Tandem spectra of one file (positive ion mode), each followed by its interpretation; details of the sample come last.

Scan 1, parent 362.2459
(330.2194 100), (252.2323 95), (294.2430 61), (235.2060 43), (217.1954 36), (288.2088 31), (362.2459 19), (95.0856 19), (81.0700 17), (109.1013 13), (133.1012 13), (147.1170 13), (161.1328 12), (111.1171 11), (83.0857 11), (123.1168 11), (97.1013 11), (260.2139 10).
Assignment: Losses from the precursor: CH4O to 330.2194. Small ions: 161.1328 C12H17+, 147.1170 C11H15+, 133.1012 C10H13+, 123.1168 C9H15+, 111.1171 C8H15+, 109.1013 C8H13+, 97.1013 C7H13+, 95.0856 C7H11+, 83.0857 C6H11+, 81.0700 C6H9+. Tentative formulas, best first: C18H37NO4P+ (100% of fragment height). Observed at 692 s.

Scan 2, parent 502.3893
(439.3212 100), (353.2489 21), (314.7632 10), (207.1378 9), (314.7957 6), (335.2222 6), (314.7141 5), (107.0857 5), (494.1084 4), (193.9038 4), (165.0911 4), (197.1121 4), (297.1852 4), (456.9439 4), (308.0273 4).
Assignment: Ion formula probably C31H52NO4+. (p = 0.55). Observed at 666 s.
Fragment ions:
  m/z 107.0857 C8H11+
  m/z 165.0911 C10H13O2+
  m/z 207.1378 C13H19O2+
  m/z 335.2222 C20H31O4+ (C11H21N lost)
  m/z 439.3212 C29H43O3+ (C2H9NO lost)

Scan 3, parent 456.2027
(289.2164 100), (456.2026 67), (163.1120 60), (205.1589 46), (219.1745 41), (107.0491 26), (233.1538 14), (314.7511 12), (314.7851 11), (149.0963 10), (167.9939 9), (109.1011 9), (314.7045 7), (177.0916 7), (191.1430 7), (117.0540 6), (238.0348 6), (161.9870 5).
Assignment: Ion formula probably C26H34NO2S2+. (p = 0.74). Observed at 661 s.
Fragment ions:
  m/z 107.0491 C7H7O+
  m/z 109.1011 C8H13+
  m/z 149.0963 C10H13O+
  m/z 163.1120 C11H15O+
  m/z 167.9939 C7H6NS2+
  m/z 177.0916 C11H13O2+
  m/z 191.1430 C13H19O+
  m/z 205.1589 C14H21O+
  m/z 219.1745 C15H23O+
  m/z 233.1538 C15H21O2+
  m/z 238.0348 C11H12NOS2+
  m/z 289.2164 C19H29O2+ (C7H5NS2 lost)
  m/z 456.2026 C26H34NO2S2+ (precursor)

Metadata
Source given for the study: Ocean Environmental Samples
Acquired on: Q Exactive
Study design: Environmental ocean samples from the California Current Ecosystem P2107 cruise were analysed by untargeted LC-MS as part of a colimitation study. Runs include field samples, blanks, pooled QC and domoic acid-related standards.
Sample metadata: method: Q Exactive
Data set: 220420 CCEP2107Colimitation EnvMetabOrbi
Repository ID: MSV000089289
